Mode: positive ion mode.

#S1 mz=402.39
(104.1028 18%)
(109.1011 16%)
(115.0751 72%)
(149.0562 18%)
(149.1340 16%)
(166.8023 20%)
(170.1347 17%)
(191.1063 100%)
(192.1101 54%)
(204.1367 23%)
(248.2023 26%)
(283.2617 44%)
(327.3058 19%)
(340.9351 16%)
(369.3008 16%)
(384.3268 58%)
Small ions: 115.0751 C6H11O2+, 109.1011 C8H13+. Formula: undetermined. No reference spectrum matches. tR 2367 s.

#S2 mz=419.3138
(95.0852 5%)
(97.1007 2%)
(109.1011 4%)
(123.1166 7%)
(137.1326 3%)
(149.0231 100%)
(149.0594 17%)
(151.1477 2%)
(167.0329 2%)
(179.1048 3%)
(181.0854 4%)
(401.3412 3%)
Small ions: 123.1166 C9H15+. Formula: undetermined. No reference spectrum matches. tR 2406 s.

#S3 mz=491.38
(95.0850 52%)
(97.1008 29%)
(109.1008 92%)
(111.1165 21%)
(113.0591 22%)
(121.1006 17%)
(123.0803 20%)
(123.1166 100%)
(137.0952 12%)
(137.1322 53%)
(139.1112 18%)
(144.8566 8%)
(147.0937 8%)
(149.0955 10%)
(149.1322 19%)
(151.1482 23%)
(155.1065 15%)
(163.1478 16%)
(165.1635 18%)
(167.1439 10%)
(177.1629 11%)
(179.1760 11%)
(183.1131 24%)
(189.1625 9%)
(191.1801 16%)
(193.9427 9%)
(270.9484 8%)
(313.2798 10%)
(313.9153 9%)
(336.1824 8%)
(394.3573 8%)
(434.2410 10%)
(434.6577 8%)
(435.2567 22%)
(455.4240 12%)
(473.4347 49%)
Small ions: 165.1635 C12H21+, 163.1478 C12H19+, 155.1065 C9H15O2+, 151.1482 C11H19+, 149.1322 C11H17+, 137.1322 C10H17+, 123.1166 C9H15+, 123.0803 C8H11O+, 121.1006 C9H13+, 111.1165 C8H15+, 109.1008 C8H13+, 97.1008 C7H13+, 95.0850 C7H11+. Formula: undetermined. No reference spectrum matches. tR 2349 s.

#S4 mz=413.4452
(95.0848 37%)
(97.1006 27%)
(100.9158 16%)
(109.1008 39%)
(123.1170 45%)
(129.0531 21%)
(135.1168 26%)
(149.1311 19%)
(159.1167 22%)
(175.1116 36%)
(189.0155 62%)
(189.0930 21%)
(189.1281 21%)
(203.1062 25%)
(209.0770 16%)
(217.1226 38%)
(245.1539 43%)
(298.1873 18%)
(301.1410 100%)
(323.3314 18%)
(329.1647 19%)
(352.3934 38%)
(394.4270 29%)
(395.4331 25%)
Small ions: 159.1167 C12H15+, 135.1168 C10H15+, 123.1170 C9H15+, 109.1008 C8H13+, 97.1006 C7H13+, 95.0848 C7H11+. Formula: undetermined. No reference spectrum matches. tR 2340 s.

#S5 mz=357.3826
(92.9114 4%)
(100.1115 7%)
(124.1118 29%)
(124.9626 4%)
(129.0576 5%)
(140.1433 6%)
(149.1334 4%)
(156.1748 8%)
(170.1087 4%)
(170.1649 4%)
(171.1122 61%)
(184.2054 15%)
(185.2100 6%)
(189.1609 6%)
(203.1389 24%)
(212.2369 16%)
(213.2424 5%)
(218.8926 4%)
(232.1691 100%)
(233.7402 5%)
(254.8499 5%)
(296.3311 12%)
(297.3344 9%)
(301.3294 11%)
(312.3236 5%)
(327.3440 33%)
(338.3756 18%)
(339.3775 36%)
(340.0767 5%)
Small ions: 156.1748 C10H22N+, 140.1433 C9H18N+, 124.1118 C8H14N+, 100.1115 C6H14N+. Formula: undetermined. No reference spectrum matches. tR 2392 s.

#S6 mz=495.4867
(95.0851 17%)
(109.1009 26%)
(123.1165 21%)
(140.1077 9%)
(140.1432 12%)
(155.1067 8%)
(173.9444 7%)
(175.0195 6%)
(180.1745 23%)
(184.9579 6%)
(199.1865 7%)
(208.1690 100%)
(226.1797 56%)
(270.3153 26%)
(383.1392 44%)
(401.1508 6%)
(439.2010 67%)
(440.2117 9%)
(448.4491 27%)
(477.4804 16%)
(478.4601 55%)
Small ions: 155.1067 C9H15O2+, 140.1432 C9H18N+, 123.1165 C9H15+, 109.1009 C8H13+, 95.0851 C7H11+. Formula: undetermined. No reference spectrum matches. tR 2337 s.

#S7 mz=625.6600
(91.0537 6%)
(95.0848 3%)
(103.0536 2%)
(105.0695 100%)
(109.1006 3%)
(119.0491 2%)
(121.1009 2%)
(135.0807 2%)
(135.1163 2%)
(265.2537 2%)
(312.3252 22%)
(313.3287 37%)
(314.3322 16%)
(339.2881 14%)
Small ions: 105.0695 C8H9+, 91.0537 C7H7+. Formula: undetermined. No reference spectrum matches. tR 2376 s.

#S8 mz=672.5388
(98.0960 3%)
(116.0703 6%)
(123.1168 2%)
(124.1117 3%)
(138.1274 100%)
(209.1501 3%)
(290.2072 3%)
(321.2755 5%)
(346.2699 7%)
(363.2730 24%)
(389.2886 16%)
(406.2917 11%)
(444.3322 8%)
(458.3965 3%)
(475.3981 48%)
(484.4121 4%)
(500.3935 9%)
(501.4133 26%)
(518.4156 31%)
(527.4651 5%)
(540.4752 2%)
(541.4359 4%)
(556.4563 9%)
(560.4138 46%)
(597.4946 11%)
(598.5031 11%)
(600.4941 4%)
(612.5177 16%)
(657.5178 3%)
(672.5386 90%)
Small ions: 138.1274 C9H16N+, 116.0703 C5H10NO2+. Formula: undetermined. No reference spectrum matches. tR 2332 s.

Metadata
Species: Homo sapiens
Acquired on: LTQ Orbitrap Velos
Study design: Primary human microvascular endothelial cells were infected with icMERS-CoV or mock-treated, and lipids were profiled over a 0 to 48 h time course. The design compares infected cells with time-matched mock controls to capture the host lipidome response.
Sample metadata: method: lipidomics, positive mode, HSS T3 column, LTQ Orbitrap Velos; treatment: icMERS-CoV infection; time: 36 h; material: primary human microvascular endothelial cells; extract: MPLEx chloroform phase (lipids)
Study: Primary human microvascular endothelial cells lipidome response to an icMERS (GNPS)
